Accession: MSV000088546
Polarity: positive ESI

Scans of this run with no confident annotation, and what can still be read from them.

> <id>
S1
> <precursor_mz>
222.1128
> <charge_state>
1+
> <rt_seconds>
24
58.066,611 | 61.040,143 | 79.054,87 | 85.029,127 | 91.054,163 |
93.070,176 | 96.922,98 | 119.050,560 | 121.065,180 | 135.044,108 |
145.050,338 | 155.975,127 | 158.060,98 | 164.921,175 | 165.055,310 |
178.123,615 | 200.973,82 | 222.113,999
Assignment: Ion C12H16NO3+, likely [M+H]+ of C12H15NO3; structure open.
Peak assignments: 58.066 = C3H8N+; 79.054 = C6H7+; 85.029 = C4H5O2+; 91.054 = C7H7+; 93.070 = C7H9+; 119.050 = C8H7O+; 121.065 = C8H9O+; 135.044 = C8H7O2+; 158.060 = C10H8NO+; 165.055 = C9H9O3+; 178.123 = C11H16NO+; 222.113 = C12H16NO3+ (precursor)
Candidates for C12H15NO3 [M+H]+, with the chance of each: hydrocotarnine, COc1c2c(cc3c1OCO3)CCN(C)C2: 7%; 5-(1,3-benzodioxol-4-yl)-2-methylmorpholine, CC1CNC(c2cccc3c2OCO3)CO1: 3%; other: 90%

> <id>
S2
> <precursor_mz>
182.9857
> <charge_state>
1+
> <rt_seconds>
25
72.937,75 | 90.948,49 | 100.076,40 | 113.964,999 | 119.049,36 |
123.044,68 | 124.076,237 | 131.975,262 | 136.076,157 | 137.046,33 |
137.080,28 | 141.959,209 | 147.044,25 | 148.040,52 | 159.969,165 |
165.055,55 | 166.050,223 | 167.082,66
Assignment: Reads as inorganic or metal-containing ion.

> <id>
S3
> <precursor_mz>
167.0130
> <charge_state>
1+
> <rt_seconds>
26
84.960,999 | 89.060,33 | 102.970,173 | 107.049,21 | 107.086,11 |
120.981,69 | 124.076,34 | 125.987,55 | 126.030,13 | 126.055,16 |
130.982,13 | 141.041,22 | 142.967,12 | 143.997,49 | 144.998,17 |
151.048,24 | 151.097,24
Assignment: Reads as inorganic or metal-containing ion.

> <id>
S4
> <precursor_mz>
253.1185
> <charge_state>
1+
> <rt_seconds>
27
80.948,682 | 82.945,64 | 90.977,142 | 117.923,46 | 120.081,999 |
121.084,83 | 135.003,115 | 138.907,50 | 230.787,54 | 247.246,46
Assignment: [M+H]+ of C12H16N2O4; probably H-Phe-Ser-OH, NC(Cc1ccccc1)C(=O)NC(CO)C(=O)O or a near isomer. Class: Carboxylic acids and derivatives.
Peak assignments: 120.081 = C8H10N+
Candidates for C12H16N2O4 [M+H]+, with the chance of each: H-Phe-Ser-OH, NC(Cc1ccccc1)C(=O)NC(CO)C(=O)O: 73%; other: 27%

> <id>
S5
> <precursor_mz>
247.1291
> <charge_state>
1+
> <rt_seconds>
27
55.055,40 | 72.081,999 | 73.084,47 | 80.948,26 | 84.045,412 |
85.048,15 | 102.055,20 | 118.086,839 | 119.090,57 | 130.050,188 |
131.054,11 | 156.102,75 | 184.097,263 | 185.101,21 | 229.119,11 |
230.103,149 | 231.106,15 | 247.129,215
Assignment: Likely gamma-glutamylvaline, CC(C)C(NC(=O)CCC(N)C(=O)O)C(=O)O (C10H18N2O5, [M+H]+). Class: Carboxylic acids and derivatives.
Peak assignments: 72.081 = C4H10N+ valine immonium; 84.045 = C4H6NO+; 118.086 = C5H12NO2+ from *NC(C(=O)O)C(C)C; 130.050 = C5H8NO3+ from *C(=O)CCC(N)C(=O)O; 156.102 = C8H14NO2+; 184.097 = C9H14NO3+; 230.103 = C10H16NO5+; 247.129 = C10H19N2O5+ (precursor)
Candidates for C10H18N2O5 [M+H]+, with the chance of each: gamma-glutamylvaline, CC(C)C(NC(=O)CCC(N)C(=O)O)C(=O)O: 71%; 2-amino-5-[[(1S)-1-carboxybutyl]amino]-5-oxopentanoic acid, CCCC(NC(=O)CCC(N)C(=O)O)C(=O)O: 4%; other: 25%

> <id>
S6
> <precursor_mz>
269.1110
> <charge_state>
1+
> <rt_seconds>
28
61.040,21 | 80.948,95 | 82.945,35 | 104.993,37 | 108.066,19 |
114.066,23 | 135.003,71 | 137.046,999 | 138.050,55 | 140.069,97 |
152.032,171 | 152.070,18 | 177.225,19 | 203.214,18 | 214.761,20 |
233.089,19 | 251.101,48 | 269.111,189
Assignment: Best ion formula, uncertain: C10H18N2NaO5+.

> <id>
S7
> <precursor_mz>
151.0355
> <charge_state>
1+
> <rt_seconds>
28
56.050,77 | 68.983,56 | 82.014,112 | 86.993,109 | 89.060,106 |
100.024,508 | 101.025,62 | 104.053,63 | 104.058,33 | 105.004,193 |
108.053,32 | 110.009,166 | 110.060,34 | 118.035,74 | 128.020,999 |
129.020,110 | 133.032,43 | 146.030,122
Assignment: Probably not a sample metabolite as such: magnesium adduct ion, MgC5H7N2O2+.

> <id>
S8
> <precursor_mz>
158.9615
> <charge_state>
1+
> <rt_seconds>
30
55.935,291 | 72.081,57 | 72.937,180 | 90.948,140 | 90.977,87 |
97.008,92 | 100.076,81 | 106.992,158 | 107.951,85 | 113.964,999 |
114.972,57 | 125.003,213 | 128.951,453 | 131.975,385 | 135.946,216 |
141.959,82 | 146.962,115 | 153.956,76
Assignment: Reads as inorganic or metal-containing ion.

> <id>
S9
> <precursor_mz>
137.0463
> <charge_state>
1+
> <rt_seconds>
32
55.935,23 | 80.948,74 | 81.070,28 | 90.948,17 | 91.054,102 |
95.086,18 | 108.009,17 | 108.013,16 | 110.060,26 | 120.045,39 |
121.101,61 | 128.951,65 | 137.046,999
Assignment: Composition C5H5N4O+; not identified further. A better scan would help confirm this.

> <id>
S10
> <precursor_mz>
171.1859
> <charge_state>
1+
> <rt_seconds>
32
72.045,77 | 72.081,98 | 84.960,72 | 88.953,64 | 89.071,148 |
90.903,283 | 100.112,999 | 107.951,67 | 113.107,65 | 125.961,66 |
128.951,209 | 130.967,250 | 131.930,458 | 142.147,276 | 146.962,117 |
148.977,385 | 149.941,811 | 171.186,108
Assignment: Ion C10H23N2+, likely [M+H]+ of C10H22N2; structure open. Much of the strong signal is not assigned to this ion.

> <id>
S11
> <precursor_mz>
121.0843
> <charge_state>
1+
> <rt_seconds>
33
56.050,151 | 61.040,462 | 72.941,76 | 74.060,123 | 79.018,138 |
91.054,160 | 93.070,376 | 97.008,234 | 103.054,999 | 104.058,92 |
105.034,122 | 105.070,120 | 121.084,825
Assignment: Composition C8H10N+; not identified further. The selected precursor is its M+1 isotope peak.

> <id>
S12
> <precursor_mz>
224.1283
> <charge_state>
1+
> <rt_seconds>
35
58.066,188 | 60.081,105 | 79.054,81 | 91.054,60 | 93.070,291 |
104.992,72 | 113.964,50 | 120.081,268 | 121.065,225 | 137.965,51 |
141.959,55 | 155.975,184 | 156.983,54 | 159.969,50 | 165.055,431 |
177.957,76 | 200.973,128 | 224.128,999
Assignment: Best ion formula, uncertain: C12H18NO3+.
Peak assignments: 58.066 = C3H8N+; 60.081 = C3H10N+; 79.054 = C6H7+; 91.054 = C7H7+; 93.070 = C7H9+; 120.081 = C8H10N+; 121.065 = C8H9O+; 165.055 = C9H9O3+; 224.128 = C12H18NO3+ (precursor)

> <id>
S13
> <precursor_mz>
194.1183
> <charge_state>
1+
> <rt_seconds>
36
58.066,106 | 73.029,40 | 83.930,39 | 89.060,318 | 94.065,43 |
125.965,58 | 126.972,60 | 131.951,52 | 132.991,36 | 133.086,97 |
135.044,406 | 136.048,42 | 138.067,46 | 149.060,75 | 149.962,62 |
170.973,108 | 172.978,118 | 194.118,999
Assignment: Best ion formula, uncertain: C11H16NO2+.
Peak assignments: 58.066 = C3H8N+; 73.029 = C3H5O2+; 94.065 = C6H8N+; 135.044 = C8H7O2+; 138.067 = C8H10O2+•; 149.060 = C9H9O2+; 194.118 = C11H16NO2+ (precursor)
Candidates for C11H16NO2 [M]+, with the chance of each: (3-carboxyphenyl)methyl-trimethylazanium, C[N+](C)(C)Cc1cccc(C(=O)O)c1: 47%; (4-carboxyphenyl)methyl-trimethylazanium, C[N+](C)(C)Cc1ccc(C(=O)O)cc1: 5%; other: 48%

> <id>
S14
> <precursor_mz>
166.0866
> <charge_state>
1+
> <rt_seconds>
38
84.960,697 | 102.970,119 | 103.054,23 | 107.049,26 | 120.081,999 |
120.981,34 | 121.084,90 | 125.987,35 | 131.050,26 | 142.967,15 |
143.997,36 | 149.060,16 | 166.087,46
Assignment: Likely Phenylalanine, NC(Cc1ccccc1)C(=O)O (C9H11NO2, [M+H]+).
Peak assignments: 120.081 = C8H10N+ phenylalanine immonium; 166.087 = C9H12NO2+ (precursor)
Candidates for C9H11NO2 [M+H]+, with the chance of each: Phenylalanine, NC(Cc1ccccc1)C(=O)O: 83%; other: 17%

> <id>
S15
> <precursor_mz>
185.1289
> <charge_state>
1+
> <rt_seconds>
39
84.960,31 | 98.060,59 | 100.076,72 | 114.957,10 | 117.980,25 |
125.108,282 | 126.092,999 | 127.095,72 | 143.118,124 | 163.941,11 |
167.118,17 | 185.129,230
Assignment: Ion C9H17N2O2+, likely [M+H]+ of C9H16N2O2; structure open.
Peak assignments: 98.060 = C5H8NO+; 100.076 = C5H10NO+; 125.108 = C7H13N2+; 126.092 = C7H12NO+; 143.118 = C7H15N2O+; 185.129 = C9H17N2O2+ (precursor)
Candidates for C9H16N2O2 [M+H]+, with the chance of each: N-[3-(2-oxopyrrolidin-1-yl)propyl]acetamide, CC(=O)NCCCN1CCCC1=O: 44%; other: 56%

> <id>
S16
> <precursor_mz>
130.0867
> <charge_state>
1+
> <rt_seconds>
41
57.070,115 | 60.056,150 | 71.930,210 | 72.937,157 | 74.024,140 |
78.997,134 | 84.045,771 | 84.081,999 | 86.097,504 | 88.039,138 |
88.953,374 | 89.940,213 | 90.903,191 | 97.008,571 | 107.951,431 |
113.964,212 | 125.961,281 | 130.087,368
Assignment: Ion C6H12NO2+, likely [M+H]+ of C6H11NO2; structure open.

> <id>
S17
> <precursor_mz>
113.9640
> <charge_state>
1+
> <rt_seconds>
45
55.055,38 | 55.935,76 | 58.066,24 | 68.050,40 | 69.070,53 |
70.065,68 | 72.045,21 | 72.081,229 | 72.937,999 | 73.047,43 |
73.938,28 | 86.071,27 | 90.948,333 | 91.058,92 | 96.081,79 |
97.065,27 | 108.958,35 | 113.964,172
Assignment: Probably not a sample metabolite as such: iron adduct ion, FeC2H4NO+.

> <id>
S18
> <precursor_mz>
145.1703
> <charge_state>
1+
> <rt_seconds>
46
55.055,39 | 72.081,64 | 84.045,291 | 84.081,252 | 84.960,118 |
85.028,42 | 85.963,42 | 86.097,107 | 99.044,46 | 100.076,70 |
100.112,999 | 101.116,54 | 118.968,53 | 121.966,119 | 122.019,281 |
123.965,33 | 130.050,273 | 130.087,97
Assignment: Ion C8H21N2+, likely [M+H]+ of C8H20N2; structure open. Much of the strong signal is not assigned to this ion.

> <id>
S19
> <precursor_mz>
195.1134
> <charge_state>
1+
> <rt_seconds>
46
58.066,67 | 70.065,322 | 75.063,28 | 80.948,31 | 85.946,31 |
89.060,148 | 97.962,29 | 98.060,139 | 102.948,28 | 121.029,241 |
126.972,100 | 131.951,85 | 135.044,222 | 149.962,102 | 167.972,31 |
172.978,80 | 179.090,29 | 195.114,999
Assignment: Tentatively O=C1C2CCCN2C(=O)C2CCCN12 or a related isomer (C10H14N2O2, [M+H]+).
Peak assignments: 58.066 = C3H8N+; 70.065 = C4H8N+; 98.060 = C5H8NO+; 121.029 = C7H5O2+; 135.044 = C8H7O2+; 195.114 = C10H15N2O2+ (precursor)
Candidates for C10H14N2O2 [M+H]+, with the chance of each: O=C1C2CCCN2C(=O)C2CCCN12: 58%; C=CCC1NC(=O)C2CCCN2C1=O: 3%; other: 39%

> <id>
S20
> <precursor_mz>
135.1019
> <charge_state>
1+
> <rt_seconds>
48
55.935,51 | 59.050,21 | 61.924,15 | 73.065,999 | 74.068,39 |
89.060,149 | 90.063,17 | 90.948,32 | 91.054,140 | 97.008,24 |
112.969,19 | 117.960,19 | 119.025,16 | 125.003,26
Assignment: Likely 2-(2-Ethoxyethoxy)ethanol, CCOCCOCCO (C6H14O3, [M+H]+). A better scan would help confirm this.
Peak assignments: 73.065 = C4H9O+ from *CCOCC; 89.060 = C4H9O2+
Candidates for C6H14O3 [M+H]+, with the chance of each: 2-(2-Ethoxyethoxy)ethanol, CCOCCOCCO: 77%; other: 23%

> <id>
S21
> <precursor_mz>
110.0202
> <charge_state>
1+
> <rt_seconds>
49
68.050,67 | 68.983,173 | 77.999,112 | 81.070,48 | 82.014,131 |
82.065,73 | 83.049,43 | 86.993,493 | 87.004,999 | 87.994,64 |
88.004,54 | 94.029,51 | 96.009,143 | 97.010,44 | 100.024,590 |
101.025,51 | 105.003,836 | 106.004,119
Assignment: Probably not a sample metabolite as such: magnesium adduct ion, MgC2H4N3O+.

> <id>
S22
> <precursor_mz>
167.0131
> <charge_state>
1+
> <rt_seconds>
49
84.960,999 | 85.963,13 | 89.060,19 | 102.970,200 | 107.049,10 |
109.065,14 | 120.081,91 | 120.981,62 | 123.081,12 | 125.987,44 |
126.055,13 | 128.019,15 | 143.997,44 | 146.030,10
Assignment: Reads as inorganic or metal-containing ion.

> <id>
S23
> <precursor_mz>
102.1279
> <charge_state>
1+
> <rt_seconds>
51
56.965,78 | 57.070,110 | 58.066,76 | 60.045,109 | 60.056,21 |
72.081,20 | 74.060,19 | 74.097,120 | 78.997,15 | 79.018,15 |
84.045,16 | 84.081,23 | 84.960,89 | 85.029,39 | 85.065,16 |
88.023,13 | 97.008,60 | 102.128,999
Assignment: Ion C6H16N+, likely [M+H]+ of C6H15N; structure open.

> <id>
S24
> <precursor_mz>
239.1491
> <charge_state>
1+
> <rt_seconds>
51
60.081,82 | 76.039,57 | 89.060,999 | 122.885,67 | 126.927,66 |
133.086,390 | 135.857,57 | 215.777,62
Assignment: Tentatively pentaethylene glycol, OCCOCCOCCOCCOCCO (C10H22O6, [M+H]+).
Peak assignments: 89.060 = C4H9O2+; 133.086 = C6H13O3+
Candidates for C10H22O6 [M+H]+, with the chance of each: pentaethylene glycol, OCCOCCOCCOCCOCCO: 66%; other: 34%

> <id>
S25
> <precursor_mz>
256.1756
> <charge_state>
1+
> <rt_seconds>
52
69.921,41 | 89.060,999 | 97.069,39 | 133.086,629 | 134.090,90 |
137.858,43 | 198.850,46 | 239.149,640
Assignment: Likely pentaethylene glycol, OCCOCCOCCOCCOCCO (C10H22O6, [M+NH4]+). Class: Organooxygen compounds.
Peak assignments: 89.060 = C4H9O2+ from *CCOCCO; 133.086 = C6H13O3+ from *CCOCCOCCO; 239.149 = C10H23O6+
Candidates for C10H22O6 [M+NH4]+, with the chance of each: pentaethylene glycol, OCCOCCOCCOCCOCCO: 90%; other: 10%
